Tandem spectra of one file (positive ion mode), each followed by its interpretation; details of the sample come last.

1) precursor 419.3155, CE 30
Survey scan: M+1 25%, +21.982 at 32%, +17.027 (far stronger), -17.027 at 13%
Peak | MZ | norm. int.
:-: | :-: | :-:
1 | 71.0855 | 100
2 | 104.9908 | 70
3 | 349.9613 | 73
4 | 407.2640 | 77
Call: Tentative composition C26H43O4+. Some main peaks are unassigned, so the spectrum may be mixed. Retention 25.7 min.

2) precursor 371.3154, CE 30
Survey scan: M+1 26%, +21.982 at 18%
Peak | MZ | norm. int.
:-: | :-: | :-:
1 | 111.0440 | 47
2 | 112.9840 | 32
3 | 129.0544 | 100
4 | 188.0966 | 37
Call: Tentative composition C22H43O4+. Retention 25.7 min.
Peak assignments: 111.0440 = C6H7O2+; 129.0544 = C6H9O3+

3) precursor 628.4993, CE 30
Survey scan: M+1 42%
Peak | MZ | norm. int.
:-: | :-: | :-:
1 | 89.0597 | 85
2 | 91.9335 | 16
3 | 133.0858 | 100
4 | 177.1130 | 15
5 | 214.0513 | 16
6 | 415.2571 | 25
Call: Tentatively CCCCCCCCCCCCCCOCCOCCOCCOCCOCCOCCOCCOCCOCCO or a related isomer (C32H66O10, [M+NH4]+). Class: Organooxygen compounds. Retention 25.7 min.
Possible structures for C32H66O10 [M+NH4]+ (probability): CCCCCCCCCCCCCCOCCOCCOCCOCCOCCOCCOCCOCCOCCO, p=65%; not listed, p=35%
Peak assignments: 89.0597 = C4H9O2+; 133.0858 = C6H13O3+

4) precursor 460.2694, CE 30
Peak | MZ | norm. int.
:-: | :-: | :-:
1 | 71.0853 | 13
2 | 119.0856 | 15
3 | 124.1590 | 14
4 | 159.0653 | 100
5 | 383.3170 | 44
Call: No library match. Formula: undetermined. Low-mass fragments fit 159.0653 C7H11O4+, 119.0856 C9H11+, 71.0853 C5H11+. The spectrum may be mixed. Retention 25.7 min.

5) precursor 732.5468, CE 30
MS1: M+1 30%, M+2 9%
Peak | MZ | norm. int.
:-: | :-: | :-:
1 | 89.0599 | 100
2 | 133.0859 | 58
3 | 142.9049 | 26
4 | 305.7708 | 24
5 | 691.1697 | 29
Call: Ion C36H78NO13+, likely [M+NH4]+ of C36H74O13; structure open. Retention 25.7 min.
Possible structures for C36H74O13 [M+NH4]+ (probability): CCCCCCCCCCCCOCCOCCOCCOCCOCCOCCOCCOCCOCCOCCOCCOCCO, p=26%; not listed, p=74%
Peak assignments: 89.0599 = C4H9O2+; 133.0859 = C6H13O3+

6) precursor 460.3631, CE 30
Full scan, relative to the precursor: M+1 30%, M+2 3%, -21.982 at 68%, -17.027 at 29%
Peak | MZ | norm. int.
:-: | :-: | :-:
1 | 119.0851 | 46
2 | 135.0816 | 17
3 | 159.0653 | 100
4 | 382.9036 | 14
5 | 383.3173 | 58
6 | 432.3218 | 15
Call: Tentative composition C25H50NO6+. Retention 25.7 min.
Peak assignments: 119.0851 = C9H11+; 159.0653 = C7H11O4+

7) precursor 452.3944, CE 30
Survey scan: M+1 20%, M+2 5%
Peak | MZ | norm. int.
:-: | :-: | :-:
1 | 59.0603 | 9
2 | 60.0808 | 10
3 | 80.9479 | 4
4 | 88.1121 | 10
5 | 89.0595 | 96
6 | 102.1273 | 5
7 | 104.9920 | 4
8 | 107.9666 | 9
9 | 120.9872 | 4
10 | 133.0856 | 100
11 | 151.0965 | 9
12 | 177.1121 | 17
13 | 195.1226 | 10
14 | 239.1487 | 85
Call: [M+NH4]+ of C24H50O6; probably CCCCCCCCCCCCCCOCCOCCOCCOCCOCCO or a near isomer. Class: Organooxygen compounds. Retention 25.7 min.
Possible structures for C24H50O6 [M+NH4]+ (probability): CCCCCCCCCCCCCCOCCOCCOCCOCCOCCO, p=73%; not listed, p=27%
Peak assignments: 151.0965 = C6H15O4+; 195.1226 = C8H19O5+; 239.1487 = C10H23O6+

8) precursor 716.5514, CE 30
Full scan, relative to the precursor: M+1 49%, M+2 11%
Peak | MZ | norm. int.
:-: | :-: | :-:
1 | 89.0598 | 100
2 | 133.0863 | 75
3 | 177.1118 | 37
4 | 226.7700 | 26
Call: Ion C36H78NO12+, likely [M+NH4]+ of C36H74O12; structure open. Retention 25.7 min.
Possible structures for C36H74O12 [M+NH4]+ (probability): CCCCCCCCCCCCCCOCCOCCOCCOCCOCCOCCOCCOCCOCCOCCOCCO, p=5%; CCCCCCCOCCOCCOCCOCCOCCOCCOCCOCCOCCOCCOCCOCCCCCCC, p=3%; CCCCCCCCOCCOCCOCCOCCOCCOCCOCCOCCOCCOCCOCCOCCCCCC, p=3%; not listed, p=89%
Peak assignments: 89.0598 = C4H9O2+; 133.0863 = C6H13O3+; 177.1118 = C8H17O4+

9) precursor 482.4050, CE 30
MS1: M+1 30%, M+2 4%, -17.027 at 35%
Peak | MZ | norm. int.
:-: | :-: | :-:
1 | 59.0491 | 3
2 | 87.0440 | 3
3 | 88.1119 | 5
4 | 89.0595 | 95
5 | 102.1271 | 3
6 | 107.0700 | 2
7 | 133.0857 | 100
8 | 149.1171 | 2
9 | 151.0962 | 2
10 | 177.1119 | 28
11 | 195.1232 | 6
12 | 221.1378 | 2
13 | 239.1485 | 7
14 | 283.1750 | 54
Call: Ion C25H56NO7+, likely [M+NH4]+ of C25H52O7; structure open. Class: Organooxygen compounds. Retention 25.7 min.
Possible structures for C25H52O7 [M+NH4]+ (probability): CCCCCCCCCCCCCOCCOCCOCCOCCOCCOCCO, p=27%; CCCCCCCCCCCC(C)OCCOCCOCCOCCOCCOCCO (in silico), p=8%; not listed, p=65%
Peak assignments: 195.1232 = C8H19O5+; 239.1485 = C10H23O6+; 283.1750 = C12H27O7+

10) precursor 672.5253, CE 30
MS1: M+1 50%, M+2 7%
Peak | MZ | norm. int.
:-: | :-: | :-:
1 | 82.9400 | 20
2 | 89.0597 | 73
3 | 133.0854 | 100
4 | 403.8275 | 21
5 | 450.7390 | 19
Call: Ion C34H74NO11+, likely [M+NH4]+ of C34H70O11; structure open. Retention 25.7 min.
Possible structures for C34H70O11 [M+NH4]+ (probability): CCCCCCCCCCCCCCOCCOCCOCCOCCOCCOCCOCCOCCOCCOCCO, p=26%; CCCCCCCCOCCOCCOCCOCCOCCOCCOCCOCCOCCOCCOCCCCCC, p=4%; CCCCCCCOCCOCCOCCOCCOCCOCCOCCOCCOCCOCCOCCCCCCC, p=4%; not listed, p=66%
Peak assignments: 89.0597 = C4H9O2+; 133.0854 = C6H13O3+

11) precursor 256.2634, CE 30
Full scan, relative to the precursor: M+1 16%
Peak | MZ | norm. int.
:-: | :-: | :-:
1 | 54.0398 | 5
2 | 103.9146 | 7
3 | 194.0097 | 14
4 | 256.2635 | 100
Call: Tentative composition C16H34NO+. Possibly formed in the source. Retention 25.7 min.

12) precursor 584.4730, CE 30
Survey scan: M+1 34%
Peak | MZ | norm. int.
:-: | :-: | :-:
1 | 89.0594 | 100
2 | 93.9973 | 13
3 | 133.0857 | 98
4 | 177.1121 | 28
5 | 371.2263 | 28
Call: Tentatively CCCCCCCCCCCCCCOCCOCCOCCOCCOCCOCCOCCOCCO or a related isomer (C30H62O9, [M+NH4]+). Class: Organooxygen compounds. Retention 25.7 min.
Possible structures for C30H62O9 [M+NH4]+ (probability): CCCCCCCCCCCCCCOCCOCCOCCOCCOCCOCCOCCOCCO, p=60%; not listed, p=40%
Peak assignments: 89.0594 = C4H9O2+; 133.0857 = C6H13O3+; 177.1121 = C8H17O4+; 371.2263 = C16H35O9+

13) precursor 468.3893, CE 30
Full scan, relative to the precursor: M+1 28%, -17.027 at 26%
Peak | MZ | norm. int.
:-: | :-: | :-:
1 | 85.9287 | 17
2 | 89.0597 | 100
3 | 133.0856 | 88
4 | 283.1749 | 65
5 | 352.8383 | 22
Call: Ion C24H54NO7+, likely [M+NH4]+ of C24H50O7; structure open. Class: Organooxygen compounds. Retention 25.7 min.
Possible structures for C24H50O7 [M+NH4]+ (probability): Hexaethylene glycol monododecyl ether, CCCCCCCCCCCCOCCOCCOCCOCCOCCOCCO, p=26%; not listed, p=74%
Peak assignments: 283.1749 = C12H27O7+

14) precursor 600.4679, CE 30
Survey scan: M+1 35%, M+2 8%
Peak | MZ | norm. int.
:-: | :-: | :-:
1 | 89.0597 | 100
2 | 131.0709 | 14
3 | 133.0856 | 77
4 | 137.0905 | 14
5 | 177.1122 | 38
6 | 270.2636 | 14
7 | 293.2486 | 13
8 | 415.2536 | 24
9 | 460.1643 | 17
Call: Tentatively Polidocanol, CCCCCCCCCCCCOCCOCCOCCOCCOCCOCCOCCOCCOCCO or a related isomer (C30H62O10, [M+NH4]+). Class: Organooxygen compounds. Retention 25.7 min.
Possible structures for C30H62O10 [M+NH4]+ (probability): Polidocanol, CCCCCCCCCCCCOCCOCCOCCOCCOCCOCCOCCOCCOCCO, p=70%; not listed, p=30%
Peak assignments: 89.0597 = C4H9O2+; 131.0709 = C6H11O3+; 133.0856 = C6H13O3+; 177.1122 = C8H17O4+; 415.2536 = C18H39O10+

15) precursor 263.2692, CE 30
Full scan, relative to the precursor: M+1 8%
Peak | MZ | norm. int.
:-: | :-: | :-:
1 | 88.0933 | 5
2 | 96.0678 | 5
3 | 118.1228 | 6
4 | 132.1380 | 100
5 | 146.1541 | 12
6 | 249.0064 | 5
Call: Tentative composition C14H35N2O2+. This scan alone may not settle the call. Retention 25.7 min.
Peak assignments: 118.1228 = C6H16NO+; 132.1380 = C7H18NO+; 146.1541 = C8H20NO+

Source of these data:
Species: Caenorhabditis elegans
Acquired on: Thermo Orbitrap ID-X Tribrid
Run details: time: day 1 adult; genotype: osm-8(dr170) mutant; material: whole worms (day 1 adults); method: positive mode lipidomics, C18; medium: NGM plates with OP50, 51 mM NaCl; sample source: C.Elegans tissue
Dataset: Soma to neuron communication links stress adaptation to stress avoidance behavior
